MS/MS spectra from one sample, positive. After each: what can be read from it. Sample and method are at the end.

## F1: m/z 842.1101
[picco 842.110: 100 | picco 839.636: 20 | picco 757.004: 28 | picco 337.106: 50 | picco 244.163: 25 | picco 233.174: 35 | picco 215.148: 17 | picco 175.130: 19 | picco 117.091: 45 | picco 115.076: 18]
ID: Fragments with one fitting formula: 117.091 C6H13O2+, 115.076 C6H11O2+. Formula: undetermined. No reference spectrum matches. It comes off at 8.9 min.

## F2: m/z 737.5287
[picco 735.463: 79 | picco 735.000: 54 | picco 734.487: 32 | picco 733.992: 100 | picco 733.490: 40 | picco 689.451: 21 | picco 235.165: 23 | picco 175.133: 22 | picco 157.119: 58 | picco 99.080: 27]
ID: Fragments with one fitting formula: 99.080 C6H11O+. Formula: undetermined. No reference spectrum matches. It comes off at 9.1 min.

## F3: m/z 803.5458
[picco 287.181: 11 = C13H28NaO5+ | picco 258.162: 17 = C17H22O2+• | picco 233.171: 13 | picco 229.142: 29 = C10H22NaO4+ | picco 203.130: 26 | picco 200.122: 30 | picco 117.092: 18 | picco 99.081: 12 = C6H11O+ | picco 87.044: 100 = C4H7O2+ | picco 81.031: 16 = C3H6NaO+]
ID: Best ion formula, uncertain: C48H76NaO8+. This scan alone may not settle the call. It comes off at 9.0 min.

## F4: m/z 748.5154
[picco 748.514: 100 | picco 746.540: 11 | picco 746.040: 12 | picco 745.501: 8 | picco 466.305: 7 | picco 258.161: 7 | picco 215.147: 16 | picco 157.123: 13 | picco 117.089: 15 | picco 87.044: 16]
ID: Fragments with one fitting formula: 157.123 C9H17O2+, 87.044 C4H7O2+. Formula: undetermined. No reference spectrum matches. It comes off at 9.0 min.

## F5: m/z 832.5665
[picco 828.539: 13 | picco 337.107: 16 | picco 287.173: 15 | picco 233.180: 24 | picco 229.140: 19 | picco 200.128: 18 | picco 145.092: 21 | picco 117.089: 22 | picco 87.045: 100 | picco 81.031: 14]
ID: Fragments with one fitting formula: 87.045 C4H7O2+. Formula: undetermined. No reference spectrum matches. It comes off at 9.1 min.

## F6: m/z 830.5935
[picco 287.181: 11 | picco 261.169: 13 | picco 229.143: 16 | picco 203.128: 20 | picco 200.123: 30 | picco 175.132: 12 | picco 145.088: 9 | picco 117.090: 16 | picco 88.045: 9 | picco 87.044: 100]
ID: Fragments with one fitting formula: 87.044 C4H7O2+. Formula: undetermined. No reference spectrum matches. It comes off at 9.2 min.

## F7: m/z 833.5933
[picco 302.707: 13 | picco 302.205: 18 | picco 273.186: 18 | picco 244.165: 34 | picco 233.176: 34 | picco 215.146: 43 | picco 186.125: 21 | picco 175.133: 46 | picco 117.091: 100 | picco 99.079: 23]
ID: Fragments with one fitting formula: 117.091 C6H13O2+. Formula: undetermined. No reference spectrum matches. It comes off at 8.9 min.

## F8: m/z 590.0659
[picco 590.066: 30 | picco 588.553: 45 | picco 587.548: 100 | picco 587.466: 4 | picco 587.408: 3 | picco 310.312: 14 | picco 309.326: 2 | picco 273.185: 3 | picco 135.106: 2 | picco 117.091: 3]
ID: Reads as inorganic or metal-containing ion. It comes off at 9.1 min.

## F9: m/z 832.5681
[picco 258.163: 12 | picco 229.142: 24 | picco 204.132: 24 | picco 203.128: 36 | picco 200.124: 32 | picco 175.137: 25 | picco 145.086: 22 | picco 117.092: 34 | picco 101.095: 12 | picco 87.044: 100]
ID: Fragments with one fitting formula: 145.086 C7H13O3+, 117.092 C6H13O2+, 87.044 C4H7O2+. Formula: undetermined. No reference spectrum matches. It comes off at 9.2 min.

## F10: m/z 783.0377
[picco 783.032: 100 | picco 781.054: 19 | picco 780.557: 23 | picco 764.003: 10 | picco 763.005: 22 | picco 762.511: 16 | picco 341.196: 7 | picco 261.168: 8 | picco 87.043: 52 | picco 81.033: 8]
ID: Fragments with one fitting formula: 87.043 C4H7O2+. Formula: undetermined. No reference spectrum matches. It comes off at 8.8 min.

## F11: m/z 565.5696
[picco 565.567: 100 = precursor | picco 563.376: 13 | picco 327.334: 16 | picco 311.319: 17 | picco 310.312: 63 = C20H40NO+ | picco 309.326: 14 = C20H41N2+ | picco 299.307: 12 = C18H39N2O+ | picco 283.283: 13 | picco 282.280: 86 = C18H36NO+ | picco 281.297: 13]
ID: Tentatively N-[2-(hexadecanoylamino)ethyl]octadecanamide, CCCCCCCCCCCCCCCCCC(=O)NCCNC(=O)CCCCCCCCCCCCCCC or a related isomer (C36H72N2O2, [M+H]+). This scan alone may not settle the call. It comes off at 8.9 min.
Possible structures for C36H72N2O2 [M+H]+ (probability): N-[2-(hexadecanoylamino)ethyl]octadecanamide, CCCCCCCCCCCCCCCCCC(=O)NCCNC(=O)CCCCCCCCCCCCCCC (0.65); something else (0.35)

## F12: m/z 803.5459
[picco 800.535: 12 | picco 316.202: 13 = C20H28O3+• | picco 284.705: 10 | picco 273.185: 10 = C18H25O2+ | picco 261.171: 20 = C13H25O5+ | picco 203.128: 10 = C10H19O4+ | picco 200.119: 19 = C14H16O+• | picco 145.086: 11 = C7H13O3+ | picco 88.048: 11 | picco 87.044: 100 = C4H7O2+]
ID: Best ion formula, uncertain: C48H76NaO8+. This scan alone may not settle the call. It comes off at 9.0 min.

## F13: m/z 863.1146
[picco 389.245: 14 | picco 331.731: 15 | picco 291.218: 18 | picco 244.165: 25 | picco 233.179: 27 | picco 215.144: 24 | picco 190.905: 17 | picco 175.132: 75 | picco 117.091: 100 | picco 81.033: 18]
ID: Fragments with one fitting formula: 81.033 C5H5O+. Formula: undetermined. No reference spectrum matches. It comes off at 9.1 min.

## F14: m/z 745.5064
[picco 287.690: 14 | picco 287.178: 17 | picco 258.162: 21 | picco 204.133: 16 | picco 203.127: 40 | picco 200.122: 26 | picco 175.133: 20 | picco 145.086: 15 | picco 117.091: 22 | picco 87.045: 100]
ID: Fragments with one fitting formula: 145.086 C7H13O3+, 117.091 C6H13O2+, 87.045 C4H7O2+. Formula: undetermined. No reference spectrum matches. It comes off at 8.7 min.

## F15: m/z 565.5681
[picco 565.569: 100 = precursor | picco 328.340: 4 | picco 327.338: 15 = C20H43N2O+ | picco 311.313: 21 | picco 310.312: 72 = C20H40NO+ | picco 309.328: 11 = C20H41N2+ | picco 299.306: 14 = C18H39N2O+ | picco 283.283: 13 | picco 282.280: 63 = C18H36NO+ | picco 281.295: 12 = C18H37N2+]
ID: Likely N-[2-(hexadecanoylamino)ethyl]octadecanamide, CCCCCCCCCCCCCCCCCC(=O)NCCNC(=O)CCCCCCCCCCCCCCC or a close isomer (C36H72N2O2, [M+H]+). Likely class: Fatty Acyls. It comes off at 8.9 min.
Possible structures for C36H72N2O2 [M+H]+ (probability): N-[2-(hexadecanoylamino)ethyl]octadecanamide, CCCCCCCCCCCCCCCCCC(=O)NCCNC(=O)CCCCCCCCCCCCCCC (0.73); something else (0.27)

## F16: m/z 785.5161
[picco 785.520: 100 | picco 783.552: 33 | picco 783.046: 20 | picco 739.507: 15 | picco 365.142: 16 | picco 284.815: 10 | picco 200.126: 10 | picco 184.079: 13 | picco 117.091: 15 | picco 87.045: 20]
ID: Losses from the precursor: CH2O2 to 739.507. Fragments with one fitting formula: 117.091 C6H13O2+, 87.045 C4H7O2+. Formula: undetermined. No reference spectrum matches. It comes off at 8.8 min.

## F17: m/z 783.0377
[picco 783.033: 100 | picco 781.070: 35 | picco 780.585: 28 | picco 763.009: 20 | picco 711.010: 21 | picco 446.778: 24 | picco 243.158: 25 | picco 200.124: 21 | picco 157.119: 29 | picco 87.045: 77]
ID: Fragments with one fitting formula: 87.045 C4H7O2+. Formula: undetermined. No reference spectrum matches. It comes off at 8.8 min.

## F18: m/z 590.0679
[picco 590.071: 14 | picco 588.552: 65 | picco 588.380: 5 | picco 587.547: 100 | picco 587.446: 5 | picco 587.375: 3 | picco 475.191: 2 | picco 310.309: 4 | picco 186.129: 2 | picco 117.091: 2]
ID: Reads as inorganic or metal-containing ion. It comes off at 9.1 min.

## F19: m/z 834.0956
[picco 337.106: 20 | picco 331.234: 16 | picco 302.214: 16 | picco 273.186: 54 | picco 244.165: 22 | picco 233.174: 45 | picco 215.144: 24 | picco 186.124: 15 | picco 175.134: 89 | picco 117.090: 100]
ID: Formula: undetermined. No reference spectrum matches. It comes off at 8.9 min.

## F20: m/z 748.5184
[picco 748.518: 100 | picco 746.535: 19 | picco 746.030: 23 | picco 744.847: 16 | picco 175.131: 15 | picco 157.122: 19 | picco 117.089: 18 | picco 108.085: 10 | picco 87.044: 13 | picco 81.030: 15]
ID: Fragments with one fitting formula: 87.044 C4H7O2+. Formula: undetermined. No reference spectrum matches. It comes off at 9.0 min.

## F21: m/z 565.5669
[picco 565.568: 100 = precursor | picco 328.340: 3 | picco 327.338: 10 = C20H43N2O+ | picco 311.314: 14 | picco 310.310: 58 = C20H40NO+ | picco 309.325: 10 = C20H41N2+ | picco 299.306: 14 = C18H39N2O+ | picco 283.283: 11 | picco 282.280: 60 = C18H36NO+ | picco 281.296: 11 = C18H37N2+]
ID: Likely N-[2-(hexadecanoylamino)ethyl]octadecanamide, CCCCCCCCCCCCCCCCCC(=O)NCCNC(=O)CCCCCCCCCCCCCCC or a close isomer (C36H72N2O2, [M+H]+). Likely class: Fatty Acyls. It comes off at 8.9 min.
Possible structures for C36H72N2O2 [M+H]+ (probability): N-[2-(hexadecanoylamino)ethyl]octadecanamide, CCCCCCCCCCCCCCCCCC(=O)NCCNC(=O)CCCCCCCCCCCCCCC (0.73); something else (0.27)

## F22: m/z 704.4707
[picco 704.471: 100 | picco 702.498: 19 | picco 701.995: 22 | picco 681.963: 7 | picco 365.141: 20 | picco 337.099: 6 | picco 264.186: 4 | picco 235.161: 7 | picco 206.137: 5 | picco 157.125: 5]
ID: Formula: undetermined. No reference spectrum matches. It comes off at 8.9 min.

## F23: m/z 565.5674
[picco 565.566: 100 = precursor | picco 327.337: 15 = C20H43N2O+ | picco 311.313: 18 | picco 310.310: 70 = C20H40NO+ | picco 309.328: 14 | picco 299.307: 16 | picco 283.282: 13 | picco 282.280: 64 = C18H36NO+ | picco 281.296: 9 = C18H37N2+ | picco 117.092: 9 = C6H13O2+]
ID: Likely N-[2-(hexadecanoylamino)ethyl]octadecanamide, CCCCCCCCCCCCCCCCCC(=O)NCCNC(=O)CCCCCCCCCCCCCCC or a close isomer (C36H72N2O2, [M+H]+). Likely class: Fatty Acyls. This scan alone may not settle the call. It comes off at 8.9 min.
Possible structures for C36H72N2O2 [M+H]+ (probability): N-[2-(hexadecanoylamino)ethyl]octadecanamide, CCCCCCCCCCCCCCCCCC(=O)NCCNC(=O)CCCCCCCCCCCCCCC (0.74); something else (0.26)

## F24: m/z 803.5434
[picco 403.773: 9 | picco 316.202: 9 | picco 255.158: 11 | picco 233.178: 17 | picco 229.143: 29 = C12H21O4+ | picco 203.127: 25 = C10H19O4+ | picco 200.114: 11 | picco 175.135: 13 | picco 88.047: 8 | picco 87.044: 100 = C4H7O2+]
ID: Best ion formula, uncertain: C48H76NaO8+. This scan alone may not settle the call. It comes off at 9.0 min.

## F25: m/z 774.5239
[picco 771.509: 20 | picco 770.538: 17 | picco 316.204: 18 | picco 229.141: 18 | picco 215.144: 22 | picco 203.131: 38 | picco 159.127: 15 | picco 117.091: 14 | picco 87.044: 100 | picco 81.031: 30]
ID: Fragments with one fitting formula: 117.091 C6H13O2+, 87.044 C4H7O2+. Formula: undetermined. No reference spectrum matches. It comes off at 8.8 min.

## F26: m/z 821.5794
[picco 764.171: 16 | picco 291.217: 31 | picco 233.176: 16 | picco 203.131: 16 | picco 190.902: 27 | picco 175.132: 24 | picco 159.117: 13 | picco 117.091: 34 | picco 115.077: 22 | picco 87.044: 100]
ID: Fragments with one fitting formula: 159.117 C12H15+, 87.044 C4H7O2+. Formula: undetermined. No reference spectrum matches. It comes off at 9.2 min.

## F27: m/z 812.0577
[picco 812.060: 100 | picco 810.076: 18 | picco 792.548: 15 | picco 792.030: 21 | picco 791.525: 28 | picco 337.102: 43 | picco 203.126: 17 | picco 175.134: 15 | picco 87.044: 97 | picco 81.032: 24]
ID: Fragments with one fitting formula: 87.044 C4H7O2+. Formula: undetermined. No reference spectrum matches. It comes off at 9.0 min.

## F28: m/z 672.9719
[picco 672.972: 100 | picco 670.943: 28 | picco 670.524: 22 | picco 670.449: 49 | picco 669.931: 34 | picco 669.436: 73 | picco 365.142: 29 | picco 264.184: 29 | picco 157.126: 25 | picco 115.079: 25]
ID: Formula: undetermined. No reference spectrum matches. It comes off at 8.8 min.

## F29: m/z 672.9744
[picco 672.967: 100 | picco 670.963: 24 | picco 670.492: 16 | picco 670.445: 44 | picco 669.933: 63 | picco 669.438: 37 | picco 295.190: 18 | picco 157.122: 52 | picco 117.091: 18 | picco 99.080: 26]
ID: Formula: undetermined. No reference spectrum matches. It comes off at 8.8 min.

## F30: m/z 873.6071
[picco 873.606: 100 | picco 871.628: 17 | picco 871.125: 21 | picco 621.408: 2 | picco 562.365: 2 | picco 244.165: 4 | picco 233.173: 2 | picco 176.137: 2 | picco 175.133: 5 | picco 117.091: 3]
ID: Fragments with one fitting formula: 117.091 C6H13O2+. Formula: undetermined. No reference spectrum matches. It comes off at 9.1 min.

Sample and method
Mass spectrometer: maXis
Sample: run type: blank
Data set: Danone fermentation study
MassIVE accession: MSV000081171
